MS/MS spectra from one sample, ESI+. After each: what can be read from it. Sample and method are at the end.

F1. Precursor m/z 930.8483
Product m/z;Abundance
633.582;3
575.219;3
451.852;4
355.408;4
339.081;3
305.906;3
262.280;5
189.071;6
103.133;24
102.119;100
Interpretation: Ion formula probably C59H112NO6+. Much of the strong signal is not assigned to this ion. Eluted at 40.5 min.

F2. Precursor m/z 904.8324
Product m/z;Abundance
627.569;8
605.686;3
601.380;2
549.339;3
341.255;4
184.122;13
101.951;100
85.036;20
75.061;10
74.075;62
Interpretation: Ion formula probably C57H110NO6+. Much of the strong signal is not assigned to this ion. Eluted at 40.6 min.

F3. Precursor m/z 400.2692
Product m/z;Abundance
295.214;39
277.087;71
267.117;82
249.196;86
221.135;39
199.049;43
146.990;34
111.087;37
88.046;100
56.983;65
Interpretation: Ion formula probably C21H38NO6+. Much of the strong signal is not assigned to this ion. Eluted at 40.6 min.

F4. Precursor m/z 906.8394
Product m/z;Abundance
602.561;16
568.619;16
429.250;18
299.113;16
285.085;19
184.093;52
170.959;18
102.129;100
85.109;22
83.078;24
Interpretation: Ion formula probably C57H110NO6+. What was isolated is the M+2 isotope of that ion. Eluted at 40.6 min.

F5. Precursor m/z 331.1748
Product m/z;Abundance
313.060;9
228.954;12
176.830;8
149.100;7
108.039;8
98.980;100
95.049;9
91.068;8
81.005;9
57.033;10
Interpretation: Unassigned. Eluted at 40.6 min.

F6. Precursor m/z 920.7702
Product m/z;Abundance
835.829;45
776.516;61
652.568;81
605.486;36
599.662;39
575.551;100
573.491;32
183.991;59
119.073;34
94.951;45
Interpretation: The ion is C59H102NO6+. Eluted at 40.6 min.

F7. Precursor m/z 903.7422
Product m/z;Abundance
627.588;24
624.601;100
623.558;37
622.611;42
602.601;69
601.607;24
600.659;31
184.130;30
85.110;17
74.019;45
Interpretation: Ion formula probably C57H100NaO6+. A better scan would help confirm this. Eluted at 40.7 min.

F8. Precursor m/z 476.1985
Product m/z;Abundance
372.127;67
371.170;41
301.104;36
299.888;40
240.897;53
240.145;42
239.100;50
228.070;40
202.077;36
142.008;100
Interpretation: Unknown. Eluted at 40.7 min.

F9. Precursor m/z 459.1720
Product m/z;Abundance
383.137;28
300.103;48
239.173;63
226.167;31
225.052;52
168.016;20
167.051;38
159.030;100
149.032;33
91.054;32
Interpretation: No annotation. Eluted at 40.7 min.

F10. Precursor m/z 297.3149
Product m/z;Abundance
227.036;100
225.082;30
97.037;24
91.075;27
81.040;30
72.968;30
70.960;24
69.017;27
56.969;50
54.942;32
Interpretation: Unassigned. Eluted at 40.7 min.

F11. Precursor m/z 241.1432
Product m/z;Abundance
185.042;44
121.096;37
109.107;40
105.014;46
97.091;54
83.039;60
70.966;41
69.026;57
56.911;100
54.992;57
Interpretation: Not annotated. Eluted at 40.7 min.

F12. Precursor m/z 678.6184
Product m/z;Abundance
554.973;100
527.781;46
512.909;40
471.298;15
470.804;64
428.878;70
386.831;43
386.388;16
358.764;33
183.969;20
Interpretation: Reads as inorganic or metal-containing ion. Confidence 0.65. Eluted at 40.7 min.

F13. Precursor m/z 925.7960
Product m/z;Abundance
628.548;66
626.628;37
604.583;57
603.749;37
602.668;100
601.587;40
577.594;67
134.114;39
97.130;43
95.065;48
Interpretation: Ion formula probably C58H105N2O6+. Another ion of the same compound would help confirm this. Eluted at 40.7 min.

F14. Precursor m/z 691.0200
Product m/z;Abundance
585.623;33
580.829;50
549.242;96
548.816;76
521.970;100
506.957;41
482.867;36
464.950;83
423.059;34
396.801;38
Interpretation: Reads as inorganic or metal-containing ion. Confidence 0.65. Eluted at 40.8 min.

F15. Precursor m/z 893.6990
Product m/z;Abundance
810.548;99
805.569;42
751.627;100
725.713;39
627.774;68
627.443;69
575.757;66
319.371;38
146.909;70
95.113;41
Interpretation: Ion formula probably C55H98KO6+. Another ion of the same compound would help confirm this. Much of the strong signal is not assigned to this ion. Eluted at 40.8 min.

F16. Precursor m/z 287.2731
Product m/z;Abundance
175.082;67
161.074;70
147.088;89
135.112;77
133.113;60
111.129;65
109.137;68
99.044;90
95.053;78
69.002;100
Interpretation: Unassigned. Eluted at 40.8 min.

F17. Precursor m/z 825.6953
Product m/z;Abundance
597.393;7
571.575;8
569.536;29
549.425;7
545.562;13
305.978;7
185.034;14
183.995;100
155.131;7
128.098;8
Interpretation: Ion formula probably C51H94NaO6+. Another ion of the same compound would help confirm this. Eluted at 40.8 min.

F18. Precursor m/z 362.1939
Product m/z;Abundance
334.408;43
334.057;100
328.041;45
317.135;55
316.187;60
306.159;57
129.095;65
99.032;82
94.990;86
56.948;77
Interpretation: Mass differences fit C2H7N to 317.135, CH2O2 to 316.187. Eluted at 40.8 min.

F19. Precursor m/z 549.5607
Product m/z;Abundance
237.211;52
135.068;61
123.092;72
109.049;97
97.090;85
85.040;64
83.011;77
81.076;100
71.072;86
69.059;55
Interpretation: Not annotated. Eluted at 40.9 min.

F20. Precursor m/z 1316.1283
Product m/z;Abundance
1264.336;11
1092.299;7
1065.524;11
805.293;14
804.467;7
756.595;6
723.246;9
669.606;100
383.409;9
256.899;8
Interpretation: Ion formula probably C90H148NaO4+. Another ion of the same compound would help confirm this. Much of the strong signal is not assigned to this ion. Eluted at 40.9 min.

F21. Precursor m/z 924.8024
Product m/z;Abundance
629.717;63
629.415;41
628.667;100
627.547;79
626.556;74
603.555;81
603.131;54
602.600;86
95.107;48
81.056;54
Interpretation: Ion formula probably C59H106NO6+. Eluted at 41.0 min.

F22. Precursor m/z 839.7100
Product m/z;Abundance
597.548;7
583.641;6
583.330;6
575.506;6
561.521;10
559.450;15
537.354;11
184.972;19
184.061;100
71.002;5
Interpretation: Ion formula probably C52H96NaO6+. Another ion of the same compound would help confirm this. Eluted at 41.1 min.

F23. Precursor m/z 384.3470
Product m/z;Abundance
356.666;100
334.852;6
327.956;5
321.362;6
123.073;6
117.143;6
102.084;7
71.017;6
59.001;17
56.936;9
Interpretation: Ion formula probably C23H46NO3+. Much of the strong signal is not assigned to this ion. Eluted at 41.1 min.

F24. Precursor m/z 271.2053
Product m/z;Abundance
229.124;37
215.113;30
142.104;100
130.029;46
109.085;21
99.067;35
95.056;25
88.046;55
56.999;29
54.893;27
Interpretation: Unassigned. Eluted at 41.1 min.

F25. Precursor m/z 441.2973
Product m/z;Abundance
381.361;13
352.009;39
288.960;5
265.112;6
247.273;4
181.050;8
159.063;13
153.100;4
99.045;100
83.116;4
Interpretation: Ion formula probably C26H42NaO4+. Eluted at 41.1 min.

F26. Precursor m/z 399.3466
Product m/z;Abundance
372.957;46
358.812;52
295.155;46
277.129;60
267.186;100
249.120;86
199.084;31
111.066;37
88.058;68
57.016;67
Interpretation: Unknown. Eluted at 41.1 min.

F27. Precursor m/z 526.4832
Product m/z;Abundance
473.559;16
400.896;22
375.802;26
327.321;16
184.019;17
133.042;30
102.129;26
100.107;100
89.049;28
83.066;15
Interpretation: Ion formula probably C32H64NO4+. Eluted at 41.2 min.

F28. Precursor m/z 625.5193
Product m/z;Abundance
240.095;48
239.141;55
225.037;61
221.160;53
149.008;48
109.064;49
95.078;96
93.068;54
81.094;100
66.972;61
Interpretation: Unknown. Eluted at 41.2 min.

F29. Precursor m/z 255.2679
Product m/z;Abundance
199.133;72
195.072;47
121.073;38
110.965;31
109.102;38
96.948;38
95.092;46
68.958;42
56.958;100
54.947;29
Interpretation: Not annotated. Eluted at 41.2 min.

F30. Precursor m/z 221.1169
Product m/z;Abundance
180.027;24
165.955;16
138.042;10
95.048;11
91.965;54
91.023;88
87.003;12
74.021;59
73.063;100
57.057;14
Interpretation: Ion formula probably C13H17O3+. May be an in-source fragment. Much of the strong signal is not assigned to this ion. Eluted at 41.2 min.

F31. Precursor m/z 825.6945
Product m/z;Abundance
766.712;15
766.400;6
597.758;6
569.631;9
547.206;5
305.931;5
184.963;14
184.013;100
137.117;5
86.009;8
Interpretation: Ion formula probably C51H94NaO6+. Eluted at 41.3 min.

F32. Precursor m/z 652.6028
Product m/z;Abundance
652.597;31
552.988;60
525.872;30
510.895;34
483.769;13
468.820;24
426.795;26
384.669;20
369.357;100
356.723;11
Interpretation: Ion formula probably C44H78NO2+. Much of the strong signal is not assigned to this ion. Eluted at 41.3 min.

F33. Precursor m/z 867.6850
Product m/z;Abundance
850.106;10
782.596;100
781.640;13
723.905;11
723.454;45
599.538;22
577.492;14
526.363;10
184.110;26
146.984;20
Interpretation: Ion formula probably C53H96KO6+. Another ion of the same compound would help confirm this. Eluted at 41.3 min.

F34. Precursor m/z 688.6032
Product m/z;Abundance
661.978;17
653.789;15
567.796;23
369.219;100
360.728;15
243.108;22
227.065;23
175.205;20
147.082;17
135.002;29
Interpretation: Ion formula probably C47H78NO2+. A better scan would help confirm this. Much of the strong signal is not assigned to this ion. Eluted at 41.3 min.

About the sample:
Organism: Homo sapiens
Acquired on: Orbitrap Eclipse
Preparation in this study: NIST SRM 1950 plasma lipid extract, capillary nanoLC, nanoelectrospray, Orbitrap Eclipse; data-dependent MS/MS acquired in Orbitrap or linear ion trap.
Run details: method: MS/MS in quadrupole linear ion trap; material: plasma (NIST SRM 1950 reference material)
Title: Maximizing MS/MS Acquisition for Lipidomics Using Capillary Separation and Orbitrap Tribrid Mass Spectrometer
Keywords: lipidomics, nanoLC, tribrid instrument
